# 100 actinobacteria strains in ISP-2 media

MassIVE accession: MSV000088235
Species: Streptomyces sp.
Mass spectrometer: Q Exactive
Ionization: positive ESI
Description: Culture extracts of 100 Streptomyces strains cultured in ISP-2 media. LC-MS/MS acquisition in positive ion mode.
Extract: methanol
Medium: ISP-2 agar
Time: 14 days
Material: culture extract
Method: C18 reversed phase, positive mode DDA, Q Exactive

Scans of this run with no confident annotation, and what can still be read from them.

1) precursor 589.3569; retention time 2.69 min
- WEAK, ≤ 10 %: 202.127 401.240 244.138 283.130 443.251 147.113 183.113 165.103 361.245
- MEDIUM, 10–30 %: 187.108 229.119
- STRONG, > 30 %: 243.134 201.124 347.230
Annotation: [M+H]+ of C26H48N6O9; a weak lead is CC(=O)N(O)CCCCCNC(=O)CCC(=O)N(O)CCCCCNC(=O)CCC(=O)N(O)CCCCCNC=O or something close to it. Class: Fatty Acyls. (p = 0.51).
Assigned peaks: 147.113 C6H15N2O2+; 165.103 C9H13N2O+; 183.113 C9H15N2O2+; 187.108 C8H15N2O3+; 201.124 C9H17N2O3+; 229.119 C10H17N2O4+; 243.134 C11H19N2O4+; 347.230 C15H31N4O5+; 361.245 C16H33N4O5+; 401.240 C18H33N4O6+ loss of C8H16N2O3; 443.251 C20H35N4O7+ loss of C6H14N2O2
Structure candidates for C26H48N6O9 [M+H]+, most likely first: CC(=O)N(O)CCCCCNC(=O)CCC(=O)N(O)CCCCCNC(=O)CCC(=O)N(O)CCCCCNC=O (15%); CC(=O)NCCCCN(O)C(=O)CCC(=O)NCCCCCN(O)C(=O)CCC(=O)NCCCCCN(O)C(C)=O (in silico) (4%); CC(=O)N(O)CCCCCNC(=O)CCC(=O)N(O)CCCCCNC(=O)CCC(=O)NCCCCC(N)C(=O)O (in silico) (3%); not listed (78%)

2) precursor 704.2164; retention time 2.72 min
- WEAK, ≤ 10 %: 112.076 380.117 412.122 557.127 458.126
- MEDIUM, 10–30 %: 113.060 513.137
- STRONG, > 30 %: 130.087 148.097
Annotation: Small ions: 148.097 C6H14NO3+, 130.087 C6H12NO2+, 113.060 C6H9O2+, 112.076 C6H10NO+.

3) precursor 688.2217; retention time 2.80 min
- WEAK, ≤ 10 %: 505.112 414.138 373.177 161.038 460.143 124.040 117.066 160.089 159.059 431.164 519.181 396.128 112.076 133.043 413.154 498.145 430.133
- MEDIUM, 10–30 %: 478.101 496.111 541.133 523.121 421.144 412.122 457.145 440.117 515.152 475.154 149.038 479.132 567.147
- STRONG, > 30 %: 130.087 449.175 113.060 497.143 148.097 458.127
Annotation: Small ions: 148.097 C6H14NO3+, 130.087 C6H12NO2+, 124.040 C6H6NO2+, 117.066 C4H9N2O2+, 113.060 C6H9O2+, 112.076 C6H10NO+.

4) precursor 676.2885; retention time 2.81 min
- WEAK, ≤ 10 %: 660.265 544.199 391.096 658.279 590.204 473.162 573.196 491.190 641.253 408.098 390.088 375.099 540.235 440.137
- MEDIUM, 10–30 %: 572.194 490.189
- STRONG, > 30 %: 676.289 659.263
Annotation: Tentative formulas, best first: C33H43FN3O11+ (94% of fragment height). Precursor loses NH3 to 659.263, H2O to 658.279.

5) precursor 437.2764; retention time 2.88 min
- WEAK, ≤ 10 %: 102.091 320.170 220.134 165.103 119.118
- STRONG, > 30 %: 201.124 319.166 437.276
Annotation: [M+H]+ of C22H36N4O5, probably legonoxamine D, NCCCCCN(O)C(=O)CCC(=O)NCCCCCN(O)C(=O)Cc1ccccc1. Class: Benzene and substituted derivatives. (p = 0.86).
Assigned peaks: 102.091 C5H12NO+; 119.118 C5H15N2O+ (piece *N(O)CCCCCN); 165.103 C9H13N2O+; 201.124 C9H17N2O3+ (piece *C(=O)CCC(=O)N(O)CCCCCN); 220.134 C13H18NO2+ (piece *CCCCCN(O)C(=O)Cc1ccccc1); 319.166 C17H23N2O4+ (piece *C(=O)CCC(=O)NCCCCCN(O)C(=O)Cc1ccccc1); 437.276 C22H37N4O5+ (precursor)
Structure candidates for C22H36N4O5 [M+H]+, most likely first: legonoxamine D, NCCCCCN(O)C(=O)CCC(=O)NCCCCCN(O)C(=O)Cc1ccccc1 (86%); not listed (14%)

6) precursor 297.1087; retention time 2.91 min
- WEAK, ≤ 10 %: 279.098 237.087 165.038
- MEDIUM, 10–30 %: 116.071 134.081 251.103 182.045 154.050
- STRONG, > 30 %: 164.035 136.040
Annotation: [M+H]+ of C13H16N2O6, probably COC(=O)C(NC(=O)c1cccc(NC=O)c1O)C(C)O. Class: Benzene and substituted derivatives. (p = 0.81).
Assigned peaks: 116.071 C5H10NO2+ loss of C8H7NO4; 134.081 C5H12NO3+ (piece *NC(C(=O)OC)C(C)O); 136.040 C7H6NO2+ (piece *c1cccc(NC=O)c1O); 154.050 C7H8NO3+ loss of C6H9NO3; 164.035 C8H6NO3+ (piece *C(=O)c1cccc(NC=O)c1O); 182.045 C8H8NO4+ loss of C5H9NO2; 237.087 C11H13N2O4+ (piece *C(NC(=O)c1cccc(NC=O)c1O)C(C)O); 251.103 C12H15N2O4+ loss of CH2O2; 279.098 C13H15N2O5+ loss of H2O
Structure candidates for C13H16N2O6 [M+H]+, most likely first: COC(=O)C(NC(=O)c1cccc(NC=O)c1O)C(C)O (81%); not listed (19%)

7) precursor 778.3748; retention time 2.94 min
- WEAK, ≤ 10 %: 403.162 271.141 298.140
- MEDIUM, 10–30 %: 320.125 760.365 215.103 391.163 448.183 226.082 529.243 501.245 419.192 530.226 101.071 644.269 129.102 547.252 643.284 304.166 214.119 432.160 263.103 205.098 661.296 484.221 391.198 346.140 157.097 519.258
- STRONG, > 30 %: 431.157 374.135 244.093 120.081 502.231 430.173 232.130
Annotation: Precursor loses H2O to 760.365. Small ions: 157.097 C7H13N2O2+, 129.102 C6H13N2O+, 120.081 C8H10N+, 101.071 C4H9N2O+.

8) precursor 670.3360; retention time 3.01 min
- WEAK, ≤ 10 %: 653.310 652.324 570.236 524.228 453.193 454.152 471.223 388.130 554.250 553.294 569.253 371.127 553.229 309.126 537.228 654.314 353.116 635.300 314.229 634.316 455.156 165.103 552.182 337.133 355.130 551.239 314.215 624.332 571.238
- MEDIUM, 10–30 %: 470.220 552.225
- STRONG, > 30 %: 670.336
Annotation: Tentative formulas, best first: C35H48N3O10+ (92% of fragment height); C36H44N7O6+ (96% of fragment height). The first would be C35H47N3O10 as [M+H]+. If C35H48N3O10+: peaks explained: 653.310 C35H45N2O10+, 652.324 C35H46N3O9+, 635.300 C35H43N2O9+, 634.316 C35H44N3O8+, 624.332 C34H46N3O8+, 570.236 C30H36NO10+, 554.250 C29H36N3O8+, 553.294 C31H41N2O7+, 552.225 C30H34NO9+, 551.239 C30H35N2O8+, 537.228 C34H33O6+, 524.228 C29H34NO8+, 470.220 C26H32NO7+, 454.152 C24H24NO8+, 453.193 C26H29O7+, 355.130 C19H19N2O5+, 337.133 C23H17N2O+, 165.103 C9H13N2O+. Precursor loses NH3 to 653.310, H2O to 652.324.

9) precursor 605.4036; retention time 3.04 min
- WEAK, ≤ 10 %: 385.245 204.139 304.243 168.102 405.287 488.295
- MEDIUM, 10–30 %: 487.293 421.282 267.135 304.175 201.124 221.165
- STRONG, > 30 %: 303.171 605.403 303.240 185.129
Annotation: Unassigned.

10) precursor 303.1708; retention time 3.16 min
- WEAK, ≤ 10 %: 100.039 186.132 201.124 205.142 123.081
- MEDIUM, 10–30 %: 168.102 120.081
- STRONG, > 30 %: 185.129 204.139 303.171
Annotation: C17H23N2O3+; most likely C17H22N2O3 as [M+H]+. No structure assigned. (p = 0.75).
Assigned peaks: 100.039 C4H6NO2+; 120.081 C8H10N+ loss of C9H13NO3; 123.081 C8H11O+ loss of C9H12N2O2; 168.102 C9H14NO2+ loss of C8H9NO; 185.129 C9H17N2O2+ loss of C8H6O; 201.124 C9H17N2O3+ loss of C8H6; 204.139 C13H18NO+ loss of C4H5NO2; 303.171 C17H23N2O3+ (precursor)

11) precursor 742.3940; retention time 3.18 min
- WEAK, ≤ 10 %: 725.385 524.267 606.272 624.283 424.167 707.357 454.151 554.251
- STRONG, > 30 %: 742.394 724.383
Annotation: Tentative formulas, best first: C42H57NNaO9+ (91% of fragment height). Precursor loses H2O to 724.383.

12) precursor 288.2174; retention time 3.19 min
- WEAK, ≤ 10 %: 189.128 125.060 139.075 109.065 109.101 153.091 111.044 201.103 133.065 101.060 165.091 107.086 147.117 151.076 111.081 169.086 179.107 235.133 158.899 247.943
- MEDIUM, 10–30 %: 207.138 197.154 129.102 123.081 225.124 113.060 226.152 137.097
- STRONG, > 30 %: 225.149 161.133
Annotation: C15H30NO4+; most likely C15H26O4 as [M+NH4]+. No structure assigned. (p = 0.80).
Assigned peaks: 101.060 C5H9O2+ loss of C10H21NO2; 107.086 C8H11+ loss of C7H19NO4; 109.065 C7H9O+ loss of C8H21NO3; 109.101 C8H13+ loss of C7H17NO4; 111.044 C6H7O2+ loss of C9H23NO2; 111.081 C7H11O+ loss of C8H19NO3; 113.060 C6H9O2+ loss of C9H21NO2; 123.081 C8H11O+ loss of C7H19NO3; 125.060 C7H9O2+ loss of C8H21NO2; 133.065 C9H9O+ loss of C6H21NO3; 137.097 C9H13O+ loss of C6H17NO3; 139.075 C8H11O2+ loss of C7H19NO2; 147.117 C11H15+ loss of C4H15NO4; 151.076 C9H11O2+ loss of C6H19NO2; 153.091 C9H13O2+ loss of C6H17NO2; 161.133 C12H17+ loss of C3H13NO4; 189.128 C13H17O+ loss of C2H13NO3; 197.154 C12H21O2+ loss of C3H9NO2; 207.138 C13H19O2+ loss of C2H11NO2; 225.149 C13H21O3+ loss of C2H9NO

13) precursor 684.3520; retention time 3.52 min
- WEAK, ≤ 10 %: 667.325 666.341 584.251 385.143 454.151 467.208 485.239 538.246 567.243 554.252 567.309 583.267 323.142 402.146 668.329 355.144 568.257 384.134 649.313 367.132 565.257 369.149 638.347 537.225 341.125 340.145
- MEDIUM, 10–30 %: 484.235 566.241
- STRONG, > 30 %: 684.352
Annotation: Precursor loses NH3 to 667.325, H2O to 666.341.

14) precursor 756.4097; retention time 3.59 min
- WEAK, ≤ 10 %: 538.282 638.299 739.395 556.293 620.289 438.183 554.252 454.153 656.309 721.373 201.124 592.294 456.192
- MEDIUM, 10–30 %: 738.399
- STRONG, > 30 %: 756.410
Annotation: Precursor loses H2O to 738.399.

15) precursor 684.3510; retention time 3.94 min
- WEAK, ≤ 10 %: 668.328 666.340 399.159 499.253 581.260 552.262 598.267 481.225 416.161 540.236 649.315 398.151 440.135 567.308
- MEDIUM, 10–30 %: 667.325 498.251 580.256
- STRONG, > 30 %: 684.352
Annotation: Best ion formula, uncertain: C37H46N7O6+. (p = 0.53).
Assigned peaks: 398.151 C24H20N3O3+; 416.161 C24H22N3O4+; 440.135 C24H18N5O4+; 481.225 C29H29N4O3+; 498.251 C29H32N5O3+ loss of C8H14N2O3; 540.236 C29H30N7O4+ loss of C8H16O2; 552.262 C32H34N5O4+ loss of C5H12N2O2; 567.308 C33H39N6O3+ loss of C4H7NO3; 580.256 C33H34N5O5+ loss of C4H12N2O; 598.267 C33H36N5O6+ loss of C4H10N2; 649.315 C37H41N6O5+ loss of H2O + NH3; 666.340 C37H44N7O5+ loss of H2O; 667.325 C37H43N6O6+ loss of NH3; 684.352 C37H46N7O6+ (precursor)

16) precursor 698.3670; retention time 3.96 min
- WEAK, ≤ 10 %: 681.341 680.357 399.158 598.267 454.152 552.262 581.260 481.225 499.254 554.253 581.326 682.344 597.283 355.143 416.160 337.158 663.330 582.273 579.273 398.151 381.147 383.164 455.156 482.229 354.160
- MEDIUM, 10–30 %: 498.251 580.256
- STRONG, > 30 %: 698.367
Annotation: Precursor loses NH3 to 681.341, H2O to 680.357.
